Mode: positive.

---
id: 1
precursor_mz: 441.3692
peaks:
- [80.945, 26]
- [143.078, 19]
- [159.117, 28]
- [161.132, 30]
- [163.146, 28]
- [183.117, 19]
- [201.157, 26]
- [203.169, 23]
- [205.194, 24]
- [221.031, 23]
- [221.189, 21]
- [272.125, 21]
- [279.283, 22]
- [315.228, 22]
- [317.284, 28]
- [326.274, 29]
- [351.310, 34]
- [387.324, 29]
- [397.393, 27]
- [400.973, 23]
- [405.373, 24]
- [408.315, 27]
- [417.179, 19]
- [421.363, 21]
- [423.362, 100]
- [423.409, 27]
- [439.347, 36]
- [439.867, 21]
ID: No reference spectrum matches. Tentative formulas, best first: C25H49N2O4+ (68% of fragment height). Top candidate: [M+H]+ of C25H48N2O4. If C25H49N2O4+: fragment formulas: 423.362 C25H47N2O3+, 387.324 C21H43N2O4+, 317.284 C22H37O+, 315.228 C16H31N2O4+, 221.189 C15H25O+, 205.194 C15H25+, 201.157 C10H21N2O2+, 183.117 C14H15+, 163.146 C7H19N2O2+, 161.132 C12H17+, 159.117 C12H15+. Mass differences fit H2O to 423.362. Retention 8.0 min.

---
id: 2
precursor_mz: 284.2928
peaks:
- [85.100, 100, "C6H13+ (loss of C12H25NO)"]
- [86.103, 3]
- [99.115, 71, "C7H15+ (loss of C11H23NO)"]
- [100.119, 5]
- [113.131, 46, "C8H17+ (loss of C10H21NO)"]
- [114.135, 3]
- [127.145, 45]
- [141.162, 34]
- [142.165, 4]
- [155.177, 35]
- [156.181, 3]
- [169.194, 22, "C12H25+ (loss of C6H13NO)"]
- [170.198, 2]
- [183.208, 11]
- [225.255, 17, "C16H33+ (loss of C2H5NO)"]
- [226.261, 5]
- [266.276, 4]
ID: Best ion formula, uncertain: C18H38NO+. A better scan would help confirm this. Retention 8.0 min.

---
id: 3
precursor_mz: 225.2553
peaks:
- [85.100, 100, "C6H13+ (loss of C10H20)"]
- [86.102, 8]
- [96.055, 7]
- [96.936, 8]
- [97.102, 8, "C7H13+ (loss of C9H20)"]
- [99.114, 33]
- [100.120, 9]
- [113.114, 5]
- [113.130, 15]
- [126.135, 8]
- [127.141, 18]
- [127.972, 8]
- [137.955, 6]
- [138.973, 7]
- [140.995, 5]
- [141.159, 14]
- [155.174, 6]
- [155.975, 6]
- [158.082, 3]
- [169.193, 17, "C12H25+ (loss of C4H8)"]
- [173.191, 3]
- [200.970, 12]
- [201.006, 9]
- [201.969, 9]
- [202.061, 2]
- [209.150, 5]
- [210.945, 5]
ID: Ion formula C16H33+; adduct and structure open. A better scan would help confirm this. Retention 8.0 min.

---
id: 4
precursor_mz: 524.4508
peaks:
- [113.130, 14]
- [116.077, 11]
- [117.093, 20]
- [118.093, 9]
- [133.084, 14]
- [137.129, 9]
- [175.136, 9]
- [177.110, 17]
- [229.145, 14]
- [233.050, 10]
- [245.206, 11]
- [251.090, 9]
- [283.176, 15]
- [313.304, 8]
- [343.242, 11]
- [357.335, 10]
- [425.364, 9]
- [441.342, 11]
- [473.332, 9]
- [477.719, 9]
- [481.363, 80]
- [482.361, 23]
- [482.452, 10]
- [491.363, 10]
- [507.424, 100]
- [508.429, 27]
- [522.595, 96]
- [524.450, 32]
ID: Best ion formula, uncertain: C28H62NO7+. This ion alone may not settle the call. Retention 8.0 min.

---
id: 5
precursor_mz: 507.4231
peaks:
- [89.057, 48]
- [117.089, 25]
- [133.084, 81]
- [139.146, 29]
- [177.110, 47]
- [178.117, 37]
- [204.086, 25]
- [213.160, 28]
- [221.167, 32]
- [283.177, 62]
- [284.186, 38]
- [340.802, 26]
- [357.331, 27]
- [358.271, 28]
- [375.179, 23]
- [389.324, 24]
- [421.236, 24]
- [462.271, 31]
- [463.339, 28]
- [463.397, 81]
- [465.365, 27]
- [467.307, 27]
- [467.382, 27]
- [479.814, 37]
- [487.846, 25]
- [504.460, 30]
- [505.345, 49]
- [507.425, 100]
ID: Best ion formula, uncertain: C28H59O7+. A better scan would help confirm this. Some main peaks are unassigned, so the spectrum may be mixed. Retention 8.0 min.

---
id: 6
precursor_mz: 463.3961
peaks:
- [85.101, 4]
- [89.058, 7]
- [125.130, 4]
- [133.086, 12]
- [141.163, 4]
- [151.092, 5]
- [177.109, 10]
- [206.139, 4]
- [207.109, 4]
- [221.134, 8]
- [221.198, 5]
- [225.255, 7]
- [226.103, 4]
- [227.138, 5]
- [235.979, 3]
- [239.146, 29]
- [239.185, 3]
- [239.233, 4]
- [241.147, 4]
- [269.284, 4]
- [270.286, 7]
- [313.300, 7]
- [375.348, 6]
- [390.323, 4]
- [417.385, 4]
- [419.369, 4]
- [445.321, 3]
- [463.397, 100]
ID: Best ion formula, uncertain: C26H55O6+. A better scan would help confirm this. Retention 8.0 min.

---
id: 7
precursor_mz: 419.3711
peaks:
- [85.099, 5]
- [89.058, 31]
- [107.068, 4, "C4H11O3+"]
- [111.117, 4, "C8H15+"]
- [124.078, 5]
- [133.085, 28]
- [139.048, 6]
- [151.096, 6, "C6H15O4+"]
- [157.169, 6]
- [160.972, 4]
- [177.105, 5]
- [178.998, 3]
- [195.124, 50, "C8H19O5+"]
- [196.125, 10]
- [218.082, 4]
- [227.233, 5]
- [254.148, 5]
- [257.032, 4]
- [309.144, 2]
- [320.012, 4]
- [332.325, 3]
- [337.126, 4]
- [340.782, 5]
- [350.153, 3]
- [357.327, 3]
- [390.799, 5]
- [417.693, 3]
- [419.371, 100, "C24H51O5+ (precursor)"]
ID: Tentatively 2-[2-[2-(2-hexadecoxyethoxy)ethoxy]ethoxy]ethanol, CCCCCCCCCCCCCCCCOCCOCCOCCOCCO or a related isomer (C24H50O5, [M+H]+). A better scan would help confirm this. Retention 8.0 min.
Possible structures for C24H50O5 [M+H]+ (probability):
  0.59 2-[2-[2-(2-hexadecoxyethoxy)ethoxy]ethoxy]ethanol, CCCCCCCCCCCCCCCCOCCOCCOCCOCCO
  0.41 none of these

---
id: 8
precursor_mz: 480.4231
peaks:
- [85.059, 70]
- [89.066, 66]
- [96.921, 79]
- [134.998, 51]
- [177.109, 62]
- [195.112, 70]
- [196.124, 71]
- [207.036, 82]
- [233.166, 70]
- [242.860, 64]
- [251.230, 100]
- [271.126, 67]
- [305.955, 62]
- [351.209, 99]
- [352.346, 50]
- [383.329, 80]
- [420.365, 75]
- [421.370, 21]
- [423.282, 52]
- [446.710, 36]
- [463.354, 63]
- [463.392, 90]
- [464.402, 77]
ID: Best ion formula, uncertain: C26H58NO6+. A better scan would help confirm this. Some main peaks are unassigned, so the spectrum may be mixed. Retention 8.0 min.

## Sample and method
Sample origin: Homo sapiens
Mass spectrometer: maXis
Preparation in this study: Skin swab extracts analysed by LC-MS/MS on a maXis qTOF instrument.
Sample: material: skin swab extract
Title: skin swabs
